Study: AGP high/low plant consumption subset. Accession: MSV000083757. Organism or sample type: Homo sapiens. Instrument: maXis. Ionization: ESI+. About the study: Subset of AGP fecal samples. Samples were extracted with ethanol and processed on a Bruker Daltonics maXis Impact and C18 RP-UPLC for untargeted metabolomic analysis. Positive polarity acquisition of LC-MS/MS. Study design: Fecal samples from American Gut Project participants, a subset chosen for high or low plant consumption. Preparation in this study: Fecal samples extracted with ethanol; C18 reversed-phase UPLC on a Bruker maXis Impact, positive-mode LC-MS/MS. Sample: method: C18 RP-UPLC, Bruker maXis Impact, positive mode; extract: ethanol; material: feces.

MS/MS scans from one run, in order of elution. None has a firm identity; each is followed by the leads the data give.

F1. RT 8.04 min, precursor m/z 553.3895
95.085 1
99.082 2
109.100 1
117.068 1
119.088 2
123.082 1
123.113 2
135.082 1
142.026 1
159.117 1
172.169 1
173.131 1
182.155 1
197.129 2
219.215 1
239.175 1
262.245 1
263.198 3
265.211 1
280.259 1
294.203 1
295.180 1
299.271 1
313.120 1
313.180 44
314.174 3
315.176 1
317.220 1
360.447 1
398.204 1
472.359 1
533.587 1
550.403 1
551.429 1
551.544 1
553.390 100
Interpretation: Ion formula probably C30H58NaO5S+. A better scan would help confirm this.
Possible structures for C30H58O5S [M+Na]+ (probability): 24% Didodecyl 3,3'-sulphinylbispropionate, CCCCCCCCCCCCOC(=O)CC[S+]([O-])CCC(=O)OCCCCCCCCCCCC; 76% other
Fragment ions: 263.198 C15H28NaO2+; 313.180 C15H30NaO3S+; 553.390 C30H58NaO5S+ precursor

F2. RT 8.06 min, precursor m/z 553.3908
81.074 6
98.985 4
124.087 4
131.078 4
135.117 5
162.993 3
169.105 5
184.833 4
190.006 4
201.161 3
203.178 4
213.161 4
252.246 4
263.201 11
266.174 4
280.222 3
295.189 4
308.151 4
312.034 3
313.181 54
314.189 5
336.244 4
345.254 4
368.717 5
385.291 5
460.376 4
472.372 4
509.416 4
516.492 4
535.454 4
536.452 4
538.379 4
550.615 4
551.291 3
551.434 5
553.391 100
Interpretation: Ion formula probably C30H58NaO5S+. A better scan would help confirm this.
Possible structures for C30H58O5S [M+Na]+ (probability): 24% Didodecyl 3,3'-sulphinylbispropionate, CCCCCCCCCCCCOC(=O)CC[S+]([O-])CCC(=O)OCCCCCCCCCCCC; 76% other
Fragment ions: 135.117 C10H15+; 169.105 C10H17S+; 263.201 C17H27O2+; 295.189 C17H27O4+; 385.291 C20H42NaO5+; 509.416 C29H58NaO5+ (CS lost); 553.391 C30H58NaO5S+ precursor

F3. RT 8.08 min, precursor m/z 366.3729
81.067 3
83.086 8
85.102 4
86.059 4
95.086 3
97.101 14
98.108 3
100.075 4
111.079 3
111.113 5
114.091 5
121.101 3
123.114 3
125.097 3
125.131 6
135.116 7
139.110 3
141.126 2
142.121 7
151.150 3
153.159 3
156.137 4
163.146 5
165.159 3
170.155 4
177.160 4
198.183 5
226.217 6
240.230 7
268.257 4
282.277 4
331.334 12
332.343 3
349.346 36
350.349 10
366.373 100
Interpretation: Tentatively the lipid FA 24:1 amide (C24H47NO, [M+H]+).
Fragment ions: 85.102 C6H13+; 86.059 C4H8NO+; 95.086 C7H11+; 97.101 C7H13+; 100.075 C5H10NO+; 114.091 C6H12NO+; 121.101 C9H13+; 135.116 C10H15+; 226.217 C14H28NO+; 240.230 C15H30NO+; 331.334 C24H43+ (H2O + NH3 lost); 349.346 C24H45O+ (NH3 lost); 366.373 C24H48NO+ precursor

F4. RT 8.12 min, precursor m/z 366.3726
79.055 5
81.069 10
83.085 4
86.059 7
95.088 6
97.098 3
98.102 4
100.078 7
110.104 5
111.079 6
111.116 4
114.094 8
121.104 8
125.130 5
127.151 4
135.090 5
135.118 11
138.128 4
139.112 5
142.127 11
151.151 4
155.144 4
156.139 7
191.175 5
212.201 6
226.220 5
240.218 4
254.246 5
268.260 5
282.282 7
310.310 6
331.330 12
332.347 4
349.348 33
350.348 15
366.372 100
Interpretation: Ion formula probably C24H48NO+.

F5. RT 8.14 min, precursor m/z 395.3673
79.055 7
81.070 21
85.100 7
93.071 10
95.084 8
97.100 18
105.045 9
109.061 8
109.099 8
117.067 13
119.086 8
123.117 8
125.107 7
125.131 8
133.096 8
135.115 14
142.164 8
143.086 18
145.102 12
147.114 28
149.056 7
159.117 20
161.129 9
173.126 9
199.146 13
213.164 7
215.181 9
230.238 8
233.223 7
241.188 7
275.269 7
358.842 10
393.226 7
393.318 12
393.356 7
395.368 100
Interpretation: Ion formula probably C29H47+.

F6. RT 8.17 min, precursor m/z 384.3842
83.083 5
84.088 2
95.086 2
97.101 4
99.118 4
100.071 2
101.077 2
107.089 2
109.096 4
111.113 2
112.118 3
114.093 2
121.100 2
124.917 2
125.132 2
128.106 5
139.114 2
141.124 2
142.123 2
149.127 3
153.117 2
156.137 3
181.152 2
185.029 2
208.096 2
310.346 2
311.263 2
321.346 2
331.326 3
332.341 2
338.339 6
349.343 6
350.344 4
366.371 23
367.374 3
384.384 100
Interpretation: Ion formula C24H50NO2+; adduct and structure open.

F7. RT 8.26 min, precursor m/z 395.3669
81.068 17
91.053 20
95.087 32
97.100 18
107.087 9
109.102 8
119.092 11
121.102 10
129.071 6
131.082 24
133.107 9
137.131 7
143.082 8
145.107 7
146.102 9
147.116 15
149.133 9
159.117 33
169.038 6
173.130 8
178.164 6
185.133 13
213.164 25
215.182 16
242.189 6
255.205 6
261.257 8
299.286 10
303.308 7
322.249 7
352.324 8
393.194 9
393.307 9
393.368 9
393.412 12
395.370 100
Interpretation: Unassigned.

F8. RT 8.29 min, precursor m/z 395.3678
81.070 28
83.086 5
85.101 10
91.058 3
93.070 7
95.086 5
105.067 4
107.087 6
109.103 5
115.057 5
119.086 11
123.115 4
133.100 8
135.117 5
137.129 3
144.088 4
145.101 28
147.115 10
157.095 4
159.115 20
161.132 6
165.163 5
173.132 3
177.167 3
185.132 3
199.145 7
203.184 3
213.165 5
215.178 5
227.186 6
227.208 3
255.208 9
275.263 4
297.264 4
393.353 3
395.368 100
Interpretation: Ion formula C29H47+; adduct and structure open. A better scan would help confirm this.
Fragment ions: 81.070 C6H9+; 85.101 C6H13+; 93.070 C7H9+; 95.086 C7H11+; 119.086 C9H11+; 133.100 C10H13+; 135.117 C10H15+; 145.101 C11H13+; 161.132 C12H17+; 165.163 C12H21+; 173.132 C13H17+; 185.132 C14H17+; 215.178 C16H23+; 395.368 C29H47+ precursor

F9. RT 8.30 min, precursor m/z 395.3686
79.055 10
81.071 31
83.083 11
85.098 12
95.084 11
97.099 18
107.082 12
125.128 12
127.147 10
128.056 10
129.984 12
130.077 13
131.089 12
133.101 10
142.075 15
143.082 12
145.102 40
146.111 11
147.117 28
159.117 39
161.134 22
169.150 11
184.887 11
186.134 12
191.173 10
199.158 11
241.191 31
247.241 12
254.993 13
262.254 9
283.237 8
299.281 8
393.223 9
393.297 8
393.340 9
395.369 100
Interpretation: Unknown.

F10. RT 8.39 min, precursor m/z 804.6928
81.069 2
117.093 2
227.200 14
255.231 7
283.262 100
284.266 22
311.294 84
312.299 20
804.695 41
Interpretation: [M+NH4]+ of C46H90O9; probably CCCCCCCCCCCCCCCCCC(=O)OCCOCCOCCOCCOCCOCCOC(=O)CCCCCCCCCCCCCCC or a near isomer.
Possible structures for C46H90O9 [M+NH4]+ (probability): 73% CCCCCCCCCCCCCCCCCC(=O)OCCOCCOCCOCCOCCOCCOC(=O)CCCCCCCCCCCCCCC; 27% other
Fragment ions: 227.200 C14H27O2+; 255.231 C16H31O2+; 283.262 C18H35O2+; 311.294 C20H39O2+; 804.695 C46H94NO9+ precursor

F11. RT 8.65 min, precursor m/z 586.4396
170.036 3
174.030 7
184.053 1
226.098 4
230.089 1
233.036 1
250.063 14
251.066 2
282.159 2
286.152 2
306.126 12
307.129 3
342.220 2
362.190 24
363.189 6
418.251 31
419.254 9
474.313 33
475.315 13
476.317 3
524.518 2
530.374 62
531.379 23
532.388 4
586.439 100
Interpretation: Ion C36H61NO3P+, likely [M+H]+ of C36H60NO3P; structure open.
Possible structures for C36H60NO3P [M+H]+ (probability): 11% CCCCN(CCCC)P(=O)(Oc1ccc(C(C)(C)C)cc1C(C)(C)C)Oc1ccc(C(C)(C)C)cc1C(C)(C)C (in silico); 3% CC(C)(C)c1cc(C(C)(C)C)c(OP(N)(=O)Oc2c(C(C)(C)C)cc(C(C)(C)C)cc2C(C)(C)C)c(C(C)(C)C)c1 (in silico); 86% other
Fragment ions: 418.251 C24H37NO3P+; 474.313 C28H45NO3P+; 530.374 C32H53NO3P+ (C4H8 lost); 532.388 C32H55NO3P+ (C4H6 lost); 586.439 C36H61NO3P+ precursor

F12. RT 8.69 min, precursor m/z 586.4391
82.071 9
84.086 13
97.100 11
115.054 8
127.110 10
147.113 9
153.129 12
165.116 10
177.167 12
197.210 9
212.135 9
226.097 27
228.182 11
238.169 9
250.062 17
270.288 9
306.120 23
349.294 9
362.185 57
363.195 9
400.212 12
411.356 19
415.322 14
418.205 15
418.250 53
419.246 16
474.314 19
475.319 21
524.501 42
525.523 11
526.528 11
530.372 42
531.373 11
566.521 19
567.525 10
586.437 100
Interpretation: Ion formula probably C36H61NO3P+. A better scan would help confirm this.

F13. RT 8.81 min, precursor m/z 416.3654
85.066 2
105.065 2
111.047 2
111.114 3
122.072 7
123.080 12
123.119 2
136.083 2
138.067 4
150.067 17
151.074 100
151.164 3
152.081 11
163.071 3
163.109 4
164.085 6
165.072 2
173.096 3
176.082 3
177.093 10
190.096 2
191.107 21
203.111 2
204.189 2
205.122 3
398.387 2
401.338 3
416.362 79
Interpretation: Tentative formulas, best first: C24H51NO2P+ 0.10.

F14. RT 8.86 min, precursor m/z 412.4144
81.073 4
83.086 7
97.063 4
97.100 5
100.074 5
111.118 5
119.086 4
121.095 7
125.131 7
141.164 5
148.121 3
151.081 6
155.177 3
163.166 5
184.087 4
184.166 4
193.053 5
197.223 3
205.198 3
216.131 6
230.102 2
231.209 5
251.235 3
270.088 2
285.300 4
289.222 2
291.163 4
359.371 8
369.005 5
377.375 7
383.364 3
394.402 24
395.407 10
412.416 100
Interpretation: Ion formula probably C26H54NO2+.

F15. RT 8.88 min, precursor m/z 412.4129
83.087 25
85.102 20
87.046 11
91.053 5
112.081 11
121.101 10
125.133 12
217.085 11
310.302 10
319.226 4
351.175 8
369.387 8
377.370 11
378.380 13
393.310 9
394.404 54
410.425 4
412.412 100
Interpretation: Ion formula probably C26H54NO2+. A better scan would help confirm this.

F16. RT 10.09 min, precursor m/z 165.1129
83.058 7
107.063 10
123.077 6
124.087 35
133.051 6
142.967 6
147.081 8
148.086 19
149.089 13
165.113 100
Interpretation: Ion formula C8H13N4+; adduct and structure open. A better scan would help confirm this.
